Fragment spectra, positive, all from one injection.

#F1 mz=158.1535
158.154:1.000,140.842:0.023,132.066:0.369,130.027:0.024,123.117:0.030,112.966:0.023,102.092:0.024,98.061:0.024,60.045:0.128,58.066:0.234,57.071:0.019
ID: Low-mass fragments fit 102.092 C5H12NO+, 60.045 C2H6NO+, 58.066 C3H8N+. RT = 260 s

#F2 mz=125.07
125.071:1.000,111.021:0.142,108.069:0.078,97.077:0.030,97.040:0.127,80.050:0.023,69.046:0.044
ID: Low-mass fragments fit 97.077 C5H9N2+, 97.040 C4H5N2O+, 80.050 C5H6N+, 69.046 C3H5N2+. RT = 261 s

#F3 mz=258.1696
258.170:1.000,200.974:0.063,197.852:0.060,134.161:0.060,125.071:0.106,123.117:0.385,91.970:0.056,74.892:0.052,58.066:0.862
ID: Low-mass fragments fit 123.117 C9H15+, 58.066 C3H8N+. RT = 263 s

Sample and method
Source: Burkholderia_sp
Mass spectrometer: Q Exactive
Preparation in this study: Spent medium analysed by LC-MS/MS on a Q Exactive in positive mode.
Strain: URHA0054
Method: Q Exactive, positive mode, LC-MS/MS
Material: spent medium
Treatment: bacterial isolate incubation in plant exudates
Project: Avena isolates exudates uptake
Tags: Avena, isolates, exudates, uptake
